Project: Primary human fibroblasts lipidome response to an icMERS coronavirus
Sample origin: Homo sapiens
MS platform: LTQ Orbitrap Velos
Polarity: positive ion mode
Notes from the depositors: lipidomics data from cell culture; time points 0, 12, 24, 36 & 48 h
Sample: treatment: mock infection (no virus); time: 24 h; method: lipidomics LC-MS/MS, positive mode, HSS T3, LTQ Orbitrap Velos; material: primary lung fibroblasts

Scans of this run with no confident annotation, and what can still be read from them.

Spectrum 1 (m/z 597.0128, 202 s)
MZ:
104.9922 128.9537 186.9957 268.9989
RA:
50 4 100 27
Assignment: Probably not a sample metabolite as such: salt cluster ion, C14H21O14Na8+.

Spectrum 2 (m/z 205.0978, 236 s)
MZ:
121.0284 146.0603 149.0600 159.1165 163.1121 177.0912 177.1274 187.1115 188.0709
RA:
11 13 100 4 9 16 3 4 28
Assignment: Peaks explained: 188.0709 C11H10NO2+, 149.0600 C9H9O2+, 146.0603 C9H8NO+. [M+H]+ of C11H12N2O2; a weak lead is Tryptophan, NC(Cc1c[nH]c2ccccc12)C(=O)O or something close to it.
Structure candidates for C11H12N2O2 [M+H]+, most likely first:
  Tryptophan, NC(Cc1c[nH]c2ccccc12)C(=O)O, p=0.44
  2-(1H-indol-3-ylmethylamino)acetic acid, O=C(O)CNCc1c[nH]c2ccccc12, p=0.06
  something else, p=0.50

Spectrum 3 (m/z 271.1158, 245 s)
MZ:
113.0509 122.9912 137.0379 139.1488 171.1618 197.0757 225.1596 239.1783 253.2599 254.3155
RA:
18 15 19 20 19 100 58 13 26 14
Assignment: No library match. No formula scored well.

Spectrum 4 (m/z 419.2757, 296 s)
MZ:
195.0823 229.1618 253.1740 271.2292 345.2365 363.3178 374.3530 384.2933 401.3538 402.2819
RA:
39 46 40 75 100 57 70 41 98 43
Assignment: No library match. No formula scored well.

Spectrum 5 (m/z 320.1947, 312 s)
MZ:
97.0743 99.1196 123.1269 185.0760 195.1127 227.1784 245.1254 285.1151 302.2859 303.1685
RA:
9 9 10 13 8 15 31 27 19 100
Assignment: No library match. Ranked ion formulas (unconfirmed): C15H27N3NaO3+, score 0.12. Losses from the precursor: NH3 to 303.1685.

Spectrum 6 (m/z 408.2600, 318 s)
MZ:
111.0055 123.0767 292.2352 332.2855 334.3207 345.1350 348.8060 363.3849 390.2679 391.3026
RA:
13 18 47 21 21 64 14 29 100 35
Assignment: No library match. No formula scored well.

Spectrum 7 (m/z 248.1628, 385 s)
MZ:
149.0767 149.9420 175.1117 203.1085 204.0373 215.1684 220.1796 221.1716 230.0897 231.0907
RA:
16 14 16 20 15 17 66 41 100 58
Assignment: Tentative composition C13H23NNaO2+. This ion alone may not settle the call. Some main peaks are unassigned, so the spectrum may be mixed.

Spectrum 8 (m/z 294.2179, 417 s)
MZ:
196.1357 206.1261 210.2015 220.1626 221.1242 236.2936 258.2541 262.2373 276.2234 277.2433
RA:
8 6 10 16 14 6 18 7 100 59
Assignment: Tentative composition C16H28N3O2+. A better scan would help confirm this. Some main peaks are unassigned, so the spectrum may be mixed.

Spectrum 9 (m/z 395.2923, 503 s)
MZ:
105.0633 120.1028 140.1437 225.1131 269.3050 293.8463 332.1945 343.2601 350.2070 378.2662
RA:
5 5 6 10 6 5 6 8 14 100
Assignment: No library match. No formula scored well. Losses from the precursor: NH3 to 378.2662. By mass alone: 140.1437 C9H18N+.

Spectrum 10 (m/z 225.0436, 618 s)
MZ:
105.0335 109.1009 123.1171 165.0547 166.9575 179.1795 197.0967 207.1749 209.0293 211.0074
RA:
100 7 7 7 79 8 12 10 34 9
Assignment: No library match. No formula scored well.

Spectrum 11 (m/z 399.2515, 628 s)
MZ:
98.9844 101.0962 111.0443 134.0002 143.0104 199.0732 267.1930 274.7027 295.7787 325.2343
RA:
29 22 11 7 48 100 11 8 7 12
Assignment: Likely Tri(butoxyethyl)phosphate, CCCCOCCOP(=O)(OCCOCCCC)OCCOCCCC (C18H39O7P, [M+H]+). Likely class: Organic phosphoric acids and derivatives.
Structure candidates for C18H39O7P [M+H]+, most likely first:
  Tri(butoxyethyl)phosphate, CCCCOCCOP(=O)(OCCOCCCC)OCCOCCCC, p=0.84
  something else, p=0.16

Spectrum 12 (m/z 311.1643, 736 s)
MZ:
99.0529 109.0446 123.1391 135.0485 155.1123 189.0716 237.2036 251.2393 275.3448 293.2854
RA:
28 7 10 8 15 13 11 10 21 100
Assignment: The ion is C20H23O3+. A better scan would help confirm this. Some main peaks are unassigned, so the spectrum may be mixed.

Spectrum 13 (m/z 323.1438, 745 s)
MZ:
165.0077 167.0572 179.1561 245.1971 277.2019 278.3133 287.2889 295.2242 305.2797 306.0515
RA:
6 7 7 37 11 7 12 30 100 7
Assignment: The ion is C24H19O+. A better scan would help confirm this. Some main peaks are unassigned, so the spectrum may be mixed.

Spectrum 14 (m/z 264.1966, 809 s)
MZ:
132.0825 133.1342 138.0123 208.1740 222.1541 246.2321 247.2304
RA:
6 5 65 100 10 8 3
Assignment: The ion is C16H26NO2+. A better scan would help confirm this. Some main peaks are unassigned, so the spectrum may be mixed.

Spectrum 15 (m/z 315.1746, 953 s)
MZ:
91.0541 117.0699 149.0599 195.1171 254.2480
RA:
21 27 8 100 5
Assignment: Fragment formulas: 195.1171 C15H15+, 117.0699 C9H9+, 91.0541 C7H7+. Tentative composition C23H23O+.
Structure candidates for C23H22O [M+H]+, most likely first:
  1,3,4-triphenylpentan-1-one, CC(c1ccccc1)C(CC(=O)c1ccccc1)c1ccccc1, p=0.09
  1,3,5-triphenylpentan-1-one, O=C(CC(CCc1ccccc1)c1ccccc1)c1ccccc1, p=0.04
  CCC(CC(=O)c1ccccc1)(c1ccccc1)c1ccccc1 (in silico), p=0.03
  something else, p=0.84
